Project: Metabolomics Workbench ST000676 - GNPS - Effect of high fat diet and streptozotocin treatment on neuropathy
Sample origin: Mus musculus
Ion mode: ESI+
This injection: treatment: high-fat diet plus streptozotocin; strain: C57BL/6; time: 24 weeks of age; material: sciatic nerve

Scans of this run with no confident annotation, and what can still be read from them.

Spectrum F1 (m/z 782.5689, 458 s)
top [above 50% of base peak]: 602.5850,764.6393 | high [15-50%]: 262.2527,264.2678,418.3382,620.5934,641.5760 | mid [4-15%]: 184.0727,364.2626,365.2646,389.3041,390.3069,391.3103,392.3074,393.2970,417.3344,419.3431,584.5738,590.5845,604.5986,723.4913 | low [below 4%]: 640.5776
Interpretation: Best ion formula, uncertain: C44H81NO8P+. Class: Glycerophospholipids. (p = 0.77).
Peak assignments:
- 184.0727 C5H15NO4P+
- 262.2527 C18H32N+
- 264.2678 C18H34N+
- 389.3041 C25H41O3+
- 417.3344 C27H45O3+
- 584.5738 C40H74NO+
- 590.5845 C39H76NO2+
- 602.5850 C40H76NO2+
- 604.5986 C40H78NO2+
- 620.5934 C40H78NO3+
- 723.4913 C41H72O8P+

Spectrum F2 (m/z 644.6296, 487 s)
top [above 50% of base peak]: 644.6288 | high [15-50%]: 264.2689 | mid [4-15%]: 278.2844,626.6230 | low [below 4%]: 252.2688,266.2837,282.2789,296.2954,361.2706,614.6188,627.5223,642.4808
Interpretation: Best ion formula, uncertain: C43H82NO2+. This scan alone may not settle the call. (p = 0.85).
Peak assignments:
- 252.2688 C17H34N+
- 264.2689 C18H34N+
- 266.2837 C18H36N+
- 278.2844 C19H36N+
- 282.2789 C18H36NO+
- 296.2954 C19H38NO+
- 626.6230 C43H80NO+
- 644.6288 C43H82NO2+ precursor

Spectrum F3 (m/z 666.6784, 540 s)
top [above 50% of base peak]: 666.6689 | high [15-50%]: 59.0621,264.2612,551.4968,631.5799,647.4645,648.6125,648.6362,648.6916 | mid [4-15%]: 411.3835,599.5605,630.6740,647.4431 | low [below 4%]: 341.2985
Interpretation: Reads as inorganic or metal-containing ion. This scan alone may not settle the call. (p = 0.78)
